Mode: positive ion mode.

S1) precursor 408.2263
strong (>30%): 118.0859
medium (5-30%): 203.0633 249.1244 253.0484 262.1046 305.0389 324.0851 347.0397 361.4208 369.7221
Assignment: Fragments with one fitting formula: 118.0859 C5H12NO2+. No confident formula. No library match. Retention time: 128 s.

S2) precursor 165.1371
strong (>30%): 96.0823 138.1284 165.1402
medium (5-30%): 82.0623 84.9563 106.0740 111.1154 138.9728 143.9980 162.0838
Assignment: No confident formula. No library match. Retention time: 244 s.

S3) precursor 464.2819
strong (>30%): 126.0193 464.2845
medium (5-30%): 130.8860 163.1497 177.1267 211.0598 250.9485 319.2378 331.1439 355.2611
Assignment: Best ion formula, uncertain: C26H42NO4S+. A better scan would help confirm this. Retention time: 248 s.

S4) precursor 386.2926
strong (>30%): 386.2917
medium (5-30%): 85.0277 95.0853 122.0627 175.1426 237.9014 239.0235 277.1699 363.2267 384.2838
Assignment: Best ion formula, uncertain: C21H40NO5+. A better scan would help confirm this. Retention time: 250 s.

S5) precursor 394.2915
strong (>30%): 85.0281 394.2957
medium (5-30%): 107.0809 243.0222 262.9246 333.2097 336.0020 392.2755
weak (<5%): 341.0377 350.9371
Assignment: Best ion formula, uncertain: C21H41NNaO4+. Another ion of the same compound would help confirm this. Retention time: 320 s.

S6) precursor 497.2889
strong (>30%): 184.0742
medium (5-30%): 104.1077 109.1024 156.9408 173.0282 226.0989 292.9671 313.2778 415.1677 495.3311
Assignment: Fragments with one fitting formula: 109.1024 C8H13+, 104.1077 C5H14NO+. Possible markers: 104.1077 (choline). No confident formula. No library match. Retention time: 409 s.

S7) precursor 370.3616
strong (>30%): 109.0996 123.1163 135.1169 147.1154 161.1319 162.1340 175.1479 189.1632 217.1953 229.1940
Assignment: Fragments with one fitting formula: 135.1169 C10H15+. No confident formula. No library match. Retention time: 571 s.

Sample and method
Species: Homo sapiens
Instrument: impact
Preparation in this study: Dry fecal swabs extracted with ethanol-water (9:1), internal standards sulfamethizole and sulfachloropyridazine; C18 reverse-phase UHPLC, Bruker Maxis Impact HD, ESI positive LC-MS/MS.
Material: feces
Method: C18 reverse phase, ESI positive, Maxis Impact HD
Extract: ethanol-water (9:1)
Time: day 0
Clinical group: healthy
Study: Malawi Legume Study
Keywords: Stool, metabolomics
